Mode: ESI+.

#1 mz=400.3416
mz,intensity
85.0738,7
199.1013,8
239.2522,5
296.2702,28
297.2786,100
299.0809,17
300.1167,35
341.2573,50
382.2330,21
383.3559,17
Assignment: Ion formula C23H46NO4+; adduct and structure open. RT 7.5 min.

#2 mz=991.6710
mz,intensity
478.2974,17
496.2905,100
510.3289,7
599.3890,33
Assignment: Ion formula C48H101N2O14P2+; adduct and structure open. This scan alone may not settle the call. (p = 0.96). RT 7.6 min.

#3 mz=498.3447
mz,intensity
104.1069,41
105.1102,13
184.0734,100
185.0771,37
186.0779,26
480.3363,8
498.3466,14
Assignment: Tentative composition C24H51NO7P+. What was isolated is the M+2 isotope of that ion. (p = 0.71). RT 7.6 min.

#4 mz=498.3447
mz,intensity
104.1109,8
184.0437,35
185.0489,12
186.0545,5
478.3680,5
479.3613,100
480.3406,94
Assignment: Tentative composition C24H51NO7P+. What was isolated is the M+2 isotope of that ion. RT 7.6 min.

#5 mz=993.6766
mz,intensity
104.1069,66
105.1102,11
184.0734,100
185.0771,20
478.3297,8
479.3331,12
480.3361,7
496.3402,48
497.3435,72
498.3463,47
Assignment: Tentative composition C48H101N2O14P2+. What was isolated is the M+2 isotope of that ion. (p = 0.82). RT 7.6 min.

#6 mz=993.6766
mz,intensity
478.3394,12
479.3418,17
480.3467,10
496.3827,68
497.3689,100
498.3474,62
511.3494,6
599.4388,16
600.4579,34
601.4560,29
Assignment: Tentative composition C48H101N2O14P2+. What was isolated is the M+2 isotope of that ion. (p = 0.84). RT 7.6 min.

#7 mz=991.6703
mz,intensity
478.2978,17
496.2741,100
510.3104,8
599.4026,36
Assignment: Tentative composition C48H101N2O14P2+. (p = 0.69). RT 7.7 min.
Annotated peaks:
- m/z 599.4026 C28H60N2O9P+
- m/z 510.3104 C24H50NO6P2+

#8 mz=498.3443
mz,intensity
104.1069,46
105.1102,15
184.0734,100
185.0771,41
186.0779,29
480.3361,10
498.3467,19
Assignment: Tentative composition C24H51NO7P+. What was isolated is the M+2 isotope of that ion. (p = 0.51). RT 7.7 min.

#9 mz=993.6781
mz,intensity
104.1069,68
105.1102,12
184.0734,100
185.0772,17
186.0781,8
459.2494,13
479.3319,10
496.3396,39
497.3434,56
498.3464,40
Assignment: Tentative composition C48H101N2O14P2+. What was isolated is the M+2 isotope of that ion. (p = 0.62). RT 7.7 min.

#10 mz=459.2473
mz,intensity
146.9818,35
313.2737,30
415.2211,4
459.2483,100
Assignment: Tentatively C=COP(=O)(O)OCC(O)COC(=O)CCCCCCCCCCCCCCC or a related isomer (C21H41O7P, [M+Na]+). (p = 0.51). RT 7.8 min.
Chance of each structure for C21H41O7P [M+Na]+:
- 25% C=COP(=O)(O)OCC(O)COC(=O)CCCCCCCCCCCCCCC
- 10% CCCCCCCCCCCCCCCC(=O)OCC(O)COP1(=O)OCCO1 (in silico)
- 65% something else
Annotated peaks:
- m/z 459.2483 precursor
- m/z 415.2211 C19H37NaO6P+ loss of C2H4O
- m/z 313.2737 C19H37O3+
- m/z 146.9818 C2H5NaO4P+

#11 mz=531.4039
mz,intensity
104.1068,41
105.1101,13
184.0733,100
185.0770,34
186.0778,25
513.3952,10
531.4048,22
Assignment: Mass differences fit H2O to 513.3952. Fragments with one fitting formula: 104.1068 C5H14NO+. Possible markers: 104.1068 (choline). RT 7.8 min.

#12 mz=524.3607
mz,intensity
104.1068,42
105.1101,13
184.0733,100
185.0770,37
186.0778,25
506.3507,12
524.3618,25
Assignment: Ion formula C26H53NO7P+; adduct and structure open. Class: Glycerophospholipids. What was isolated is the M+2 isotope of that ion. (p = 0.97). RT 7.8 min.

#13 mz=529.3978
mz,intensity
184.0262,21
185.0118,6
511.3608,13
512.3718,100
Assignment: Tentative composition C32H53N2O4+. This scan alone may not settle the call. (p = 0.56). RT 7.8 min.
Annotated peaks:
- m/z 512.3718 C32H50NO4+ loss of NH3

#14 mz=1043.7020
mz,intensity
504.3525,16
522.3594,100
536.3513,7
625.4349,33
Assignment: Ion formula C52H105N2O14P2+; adduct and structure open. Another ion of the same compound would help confirm this. Much of the strong signal is not assigned to this ion. RT 7.8 min.

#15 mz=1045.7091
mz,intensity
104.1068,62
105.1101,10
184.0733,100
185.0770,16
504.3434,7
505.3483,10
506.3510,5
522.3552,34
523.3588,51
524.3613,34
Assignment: Ion formula C52H105N2O14P2+; adduct and structure open. What was isolated is the M+2 isotope of that ion. (p = 0.95). RT 7.9 min.

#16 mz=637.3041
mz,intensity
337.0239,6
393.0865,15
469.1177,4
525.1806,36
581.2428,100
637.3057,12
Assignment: Tentative composition C33H51O8P2+. Another ion of the same compound would help confirm this. (p = 0.70). RT 8.1 min.
Annotated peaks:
- m/z 637.3057 precursor
- m/z 581.2428 C29H43O8P2+ loss of C4H8
- m/z 525.1806 C25H35O8P2+
- m/z 469.1177 C21H27O8P2+
- m/z 393.0865 C15H23O8P2+
- m/z 337.0239 C11H15O8P2+

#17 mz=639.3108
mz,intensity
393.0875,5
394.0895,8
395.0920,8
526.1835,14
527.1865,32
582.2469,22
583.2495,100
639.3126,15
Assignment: Mass differences fit C4H8 to 583.2495. Candidate ion formulas, none certain: C31H47N2O12+ (70% of fragment height). RT 8.1 min.

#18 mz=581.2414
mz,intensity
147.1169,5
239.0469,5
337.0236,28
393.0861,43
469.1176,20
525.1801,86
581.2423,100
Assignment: Mass differences fit C4H8 to 525.1801. Fragments with one fitting formula: 147.1169 C11H15+. Candidate ion formulas, none certain: C29H43O8P2+ (100% of fragment height). RT 8.2 min.

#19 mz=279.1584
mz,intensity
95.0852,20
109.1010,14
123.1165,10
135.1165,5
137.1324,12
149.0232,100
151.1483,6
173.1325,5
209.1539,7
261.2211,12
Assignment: Likely formula C16H22O4 ([M+H]+, ion C16H23O4+). Class: Benzene and substituted derivatives. (p = 0.99). RT 8.2 min.
Chance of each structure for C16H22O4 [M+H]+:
- 30% Dibutyl phthalate, CCCCOC(=O)c1ccccc1C(=O)OCCCC
- 10% Diisobutyl phthalate, CC(C)COC(=O)c1ccccc1C(=O)OCC(C)C
- 4% MEHP, CCCCC(CC)COC(=O)c1ccccc1C(=O)O
- 56% something else
Annotated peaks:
- m/z 209.1539 C13H21O2+ loss of C3H2O2
- m/z 173.1325 C13H17+
- m/z 151.1483 C11H19+
- m/z 149.0232 C8H5O3+
- m/z 137.1324 C10H17+
- m/z 135.1165 C10H15+
- m/z 123.1165 C9H15+
- m/z 109.1010 C8H13+
- m/z 95.0852 C7H11+

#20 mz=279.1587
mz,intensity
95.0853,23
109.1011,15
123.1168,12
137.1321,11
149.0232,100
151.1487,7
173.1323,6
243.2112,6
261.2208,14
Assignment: Likely formula C16H22O4 ([M+H]+, ion C16H23O4+). (p = 0.99). RT 8.4 min.
Chance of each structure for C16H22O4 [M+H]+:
- 30% Dibutyl phthalate, CCCCOC(=O)c1ccccc1C(=O)OCCCC
- 10% Diisobutyl phthalate, CC(C)COC(=O)c1ccccc1C(=O)OCC(C)C
- 4% MEHP, CCCCC(CC)COC(=O)c1ccccc1C(=O)O
- 56% something else
Annotated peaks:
- m/z 173.1323 C13H17+
- m/z 151.1487 C11H19+
- m/z 149.0232 C8H5O3+
- m/z 137.1321 C10H17+
- m/z 123.1168 C9H15+
- m/z 109.1011 C8H13+
- m/z 95.0853 C7H11+

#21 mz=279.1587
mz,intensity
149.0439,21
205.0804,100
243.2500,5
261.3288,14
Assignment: Ion formula C16H23O4+; adduct and structure open. This scan alone may not settle the call. Much of the strong signal is not assigned to this ion. RT 8.4 min.

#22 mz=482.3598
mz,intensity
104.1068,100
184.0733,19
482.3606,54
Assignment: Probably LPC O-16:0, C24H52NO6P, as [M+H]+. (p = 0.84). RT 8.4 min.
Annotated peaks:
- m/z 482.3606 precursor
- m/z 184.0733 C5H15NO4P+
- m/z 104.1068 C5H14NO+

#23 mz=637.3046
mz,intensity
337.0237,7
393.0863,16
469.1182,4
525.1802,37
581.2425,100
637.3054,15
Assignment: Mass differences fit C4H8 to 581.2425. Candidate ion formulas, none certain: C29H49O15+ (96% of fragment height). If right, neutral C29H48O15, [M+H]+. Under C29H49O15+: main product ions: 581.2425 C25H41O15+, 525.1802 C21H33O15+, 469.1182 C17H25O15+, 393.0863 C11H21O15+, 337.0237 C7H13O15+. RT 8.5 min.

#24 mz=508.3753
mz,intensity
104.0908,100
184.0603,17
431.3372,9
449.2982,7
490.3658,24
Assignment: Tentative composition C26H55NO6P+. RT 8.5 min.

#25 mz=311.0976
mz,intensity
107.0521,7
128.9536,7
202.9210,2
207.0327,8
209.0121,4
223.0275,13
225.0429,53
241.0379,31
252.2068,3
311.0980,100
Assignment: Reads as siloxane background ion. (p = 0.95). RT 8.5 min.

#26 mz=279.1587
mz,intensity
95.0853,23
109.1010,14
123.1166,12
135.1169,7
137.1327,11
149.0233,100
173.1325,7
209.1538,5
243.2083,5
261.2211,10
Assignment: Likely formula C16H22O4 ([M+H]+, ion C16H23O4+). Class: Benzene and substituted derivatives. (p = 0.91). RT 8.5 min.
Chance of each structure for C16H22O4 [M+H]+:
- 30% Dibutyl phthalate, CCCCOC(=O)c1ccccc1C(=O)OCCCC
- 7% Diisobutyl phthalate, CC(C)COC(=O)c1ccccc1C(=O)OCC(C)C
- 5% MEHP, CCCCC(CC)COC(=O)c1ccccc1C(=O)O
- 58% something else
Annotated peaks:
- m/z 209.1538 C13H21O2+ loss of C3H2O2
- m/z 173.1325 C13H17+
- m/z 149.0233 C8H5O3+
- m/z 137.1327 C10H17+
- m/z 135.1169 C10H15+
- m/z 123.1166 C9H15+
- m/z 109.1010 C8H13+
- m/z 95.0853 C7H11+

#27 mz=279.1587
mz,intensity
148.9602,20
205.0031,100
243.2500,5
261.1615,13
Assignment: Ion formula C16H23O4+; adduct and structure open. This scan alone may not settle the call. Much of the strong signal is not assigned to this ion. RT 8.5 min.

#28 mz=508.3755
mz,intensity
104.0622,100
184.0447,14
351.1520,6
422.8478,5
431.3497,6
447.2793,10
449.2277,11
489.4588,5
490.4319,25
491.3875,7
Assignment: Tentative composition C26H55NO6P+. (p = 0.52). RT 8.6 min.

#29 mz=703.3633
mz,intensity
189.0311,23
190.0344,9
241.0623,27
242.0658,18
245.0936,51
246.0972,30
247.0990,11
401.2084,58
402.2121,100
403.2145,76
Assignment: Tentative composition C35H59O10P2+. What was isolated is the M+2 isotope of that ion. (p = 0.70). RT 8.6 min.

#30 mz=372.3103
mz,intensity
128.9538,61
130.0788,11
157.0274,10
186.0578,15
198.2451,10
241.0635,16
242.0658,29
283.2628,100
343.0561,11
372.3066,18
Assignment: Ion formula C21H42NO4+; adduct and structure open. RT 8.7 min.

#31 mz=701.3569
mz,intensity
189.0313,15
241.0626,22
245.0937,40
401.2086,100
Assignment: Tentative composition C35H59O10P2+. (p = 0.75). RT 8.7 min.
Annotated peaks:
- m/z 401.2086 C20H34O6P+
- m/z 245.0937 C11H18O4P+
- m/z 241.0626 C11H14O4P+
- m/z 189.0313 C7H10O4P+

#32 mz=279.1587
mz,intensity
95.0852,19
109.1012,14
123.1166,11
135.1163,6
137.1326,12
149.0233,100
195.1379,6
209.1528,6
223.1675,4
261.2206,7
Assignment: Likely formula C16H22O4 ([M+H]+, ion C16H23O4+). Class: Benzene and substituted derivatives. (p = 0.99). RT 8.7 min.
Chance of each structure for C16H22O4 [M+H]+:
- 30% Dibutyl phthalate, CCCCOC(=O)c1ccccc1C(=O)OCCCC
- 10% Diisobutyl phthalate, CC(C)COC(=O)c1ccccc1C(=O)OCC(C)C
- 4% MEHP, CCCCC(CC)COC(=O)c1ccccc1C(=O)O
- 56% something else
Annotated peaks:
- m/z 209.1528 C13H21O2+ loss of C3H2O2
- m/z 195.1379 C12H19O2+ loss of C4H4O2
- m/z 149.0233 C8H5O3+
- m/z 137.1326 C10H17+
- m/z 135.1163 C10H15+
- m/z 123.1166 C9H15+
- m/z 109.1012 C8H13+
- m/z 95.0852 C7H11+

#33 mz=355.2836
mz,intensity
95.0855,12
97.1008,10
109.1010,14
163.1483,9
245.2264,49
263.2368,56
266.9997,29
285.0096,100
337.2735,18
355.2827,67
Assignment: Ion formula C21H39O4+; adduct and structure open. (p = 0.97). RT 8.7 min.
Annotated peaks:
- m/z 355.2827 precursor
- m/z 337.2735 C21H37O3+ loss of H2O
- m/z 263.2368 C18H31O+ loss of C3H8O3
- m/z 245.2264 C18H29+
- m/z 163.1483 C12H19+
- m/z 109.1010 C8H13+
- m/z 97.1008 C7H13+
- m/z 95.0855 C7H11+

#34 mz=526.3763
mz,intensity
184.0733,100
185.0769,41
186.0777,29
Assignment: Ion formula C26H55NO7P+; adduct and structure open. What was isolated is the M+2 isotope of that ion. (p = 0.98). RT 8.8 min.

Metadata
Mass spectrometer: LTQ Velos ETD
Study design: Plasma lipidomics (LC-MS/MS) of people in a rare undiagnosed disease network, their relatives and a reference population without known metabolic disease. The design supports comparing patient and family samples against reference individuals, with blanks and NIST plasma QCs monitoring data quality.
Sample metadata: method: LC-MS/MS lipidomics positive mode; run type: pooled QC
Title: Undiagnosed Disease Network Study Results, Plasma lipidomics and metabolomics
